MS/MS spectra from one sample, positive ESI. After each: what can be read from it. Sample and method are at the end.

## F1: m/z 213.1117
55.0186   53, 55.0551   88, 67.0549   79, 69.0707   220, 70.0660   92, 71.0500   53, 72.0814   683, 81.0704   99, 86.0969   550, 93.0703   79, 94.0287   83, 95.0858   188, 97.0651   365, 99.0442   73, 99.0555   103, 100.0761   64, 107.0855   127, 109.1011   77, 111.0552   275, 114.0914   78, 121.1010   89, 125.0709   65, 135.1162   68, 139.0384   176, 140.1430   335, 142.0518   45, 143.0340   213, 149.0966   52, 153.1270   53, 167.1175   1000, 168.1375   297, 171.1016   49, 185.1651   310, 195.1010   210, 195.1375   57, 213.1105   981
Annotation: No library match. Formula: undetermined. Neutral losses: H2O to 195.1010. Fragments with one fitting formula: 149.0966 C10H13O+, 135.1162 C10H15+, 121.1010 C9H13+, 109.1011 C8H13+, 107.0855 C8H11+, 99.0442 C5H7O2+, 97.0651 C6H9O+, 95.0858 C7H11+, 93.0703 C7H9+, 81.0704 C6H9+, 72.0814 C4H10N+, 71.0500 C4H7O+, 70.0660 C4H8N+, 69.0707 C5H9+, 67.0549 C5H7+, 55.0551 C4H7+, 55.0186 C3H3O+. tR 24.8 min.

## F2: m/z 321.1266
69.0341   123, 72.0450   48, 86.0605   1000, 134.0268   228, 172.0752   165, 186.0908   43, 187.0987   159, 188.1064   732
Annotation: Ion formula probably C16H21N2O3S+. tR 25.3 min.
Peak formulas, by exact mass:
  69.0341 = C4H5O+
  72.0450 = C3H6NO+
  86.0605 = C4H8NO+
  134.0268 = C4H8NO2S+
  172.0752 = C11H10NO+
  186.0908 = C12H12NO+
  187.0987 = C12H13NO+•
  188.1064 = C12H14NO+

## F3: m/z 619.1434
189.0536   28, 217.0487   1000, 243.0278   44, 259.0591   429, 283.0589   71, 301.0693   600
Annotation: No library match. Ranked ion formulas (unconfirmed): C32H27O13+, score 0.20. tR 21.8 min.

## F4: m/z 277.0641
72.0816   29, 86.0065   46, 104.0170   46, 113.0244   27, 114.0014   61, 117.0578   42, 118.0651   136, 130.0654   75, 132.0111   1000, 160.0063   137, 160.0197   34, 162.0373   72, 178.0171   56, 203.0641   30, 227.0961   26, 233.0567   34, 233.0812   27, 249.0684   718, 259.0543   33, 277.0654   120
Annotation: Likely formula C13H12N2O3S ([M+H]+, ion C13H13N2O3S+). tR 24.4 min.
Structure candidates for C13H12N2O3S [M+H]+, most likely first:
  9% O=C(O)C1CSC(c2c[nH]c3ccccc23)C(=O)N1 (in silico)
  4% O=C(O)C1CSC(=O)C(c2c[nH]c3ccccc23)N1 (in silico)
  87% other
Peak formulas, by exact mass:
  86.0065 = C3H4NS+
  104.0170 = C3H6NOS+
  114.0014 = C4H4NOS+
  118.0651 = C8H8N+
  130.0654 = C9H8N+
  132.0111 = C4H6NO2S+
  160.0063 = C5H6NO3S+
  162.0373 = C9H8NS+
  249.0684 = C12H13N2O2S+ loss of CO
  277.0654 = C13H13N2O3S+ (precursor)

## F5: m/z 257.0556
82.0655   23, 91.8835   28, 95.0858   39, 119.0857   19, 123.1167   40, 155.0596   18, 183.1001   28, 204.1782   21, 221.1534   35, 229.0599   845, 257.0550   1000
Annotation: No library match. Ranked ion formulas (unconfirmed): C13H9N2O4+, score 0.72. If right, neutral C13H8N2O4, [M+H]+. Neutral losses: CO to 229.0599. tR 23.2 min.

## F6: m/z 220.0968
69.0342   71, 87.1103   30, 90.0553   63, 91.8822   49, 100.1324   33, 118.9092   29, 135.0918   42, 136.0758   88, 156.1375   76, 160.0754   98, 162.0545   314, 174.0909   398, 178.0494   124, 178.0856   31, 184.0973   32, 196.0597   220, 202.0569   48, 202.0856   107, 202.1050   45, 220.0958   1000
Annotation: Ion formula probably C12H14NO3+. This ion alone may not settle the call. tR 24.9 min.
Peak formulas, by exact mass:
  69.0342 = C4H5O+
  90.0553 = C3H8NO2+
  136.0758 = C8H10NO+ loss of C4H4O2
  160.0754 = C10H10NO+ loss of C2H4O2
  162.0545 = C9H8NO2+ loss of C3H6O
  174.0909 = C11H12NO+ loss of CH2O2
  178.0494 = C9H8NO3+ loss of C3H6
  178.0856 = C10H12NO2+ loss of C2H2O
  202.0856 = C12H12NO2+ loss of H2O
  220.0958 = C12H14NO3+ (precursor)

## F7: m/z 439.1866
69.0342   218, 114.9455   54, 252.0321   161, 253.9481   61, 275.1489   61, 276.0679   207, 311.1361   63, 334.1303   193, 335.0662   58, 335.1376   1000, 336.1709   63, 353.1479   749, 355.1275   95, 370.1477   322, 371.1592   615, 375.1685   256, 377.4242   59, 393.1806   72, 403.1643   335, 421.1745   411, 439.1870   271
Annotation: Likely formula C24H26N2O6 ([M+H]+, ion C24H27N2O6+). tR 24.5 min.
Peak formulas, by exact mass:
  69.0342 = C4H5O+
  334.1303 = C20H18N2O3+•
  335.1376 = C20H19N2O3+
  353.1479 = C20H21N2O4+ loss of C4H6O2
  355.1275 = C19H19N2O5+ loss of C5H8O
  371.1592 = C20H23N2O5+ loss of C4H4O
  375.1685 = C23H23N2O3+ loss of CH2O2 + H2O
  393.1806 = C23H25N2O4+ loss of CH2O2
  403.1643 = C24H23N2O4+ loss of 2 H2O
  421.1745 = C24H25N2O5+ loss of H2O
  439.1870 = C24H27N2O6+ (precursor)

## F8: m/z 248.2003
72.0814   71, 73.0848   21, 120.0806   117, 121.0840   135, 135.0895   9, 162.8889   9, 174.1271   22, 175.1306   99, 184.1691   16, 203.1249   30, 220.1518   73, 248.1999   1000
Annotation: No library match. Formula: undetermined. Fragments with one fitting formula: 174.1271 C12H16N+, 120.0806 C8H10N+, 72.0814 C4H10N+. tR 25.5 min.

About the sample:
Sample origin: Streptomyces coelicolor
Mass spectrometer: Diones UltiMate 3000
Preparation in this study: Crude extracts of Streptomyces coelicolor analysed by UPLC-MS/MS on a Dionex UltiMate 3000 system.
Data set: Streptomyces data August 2019
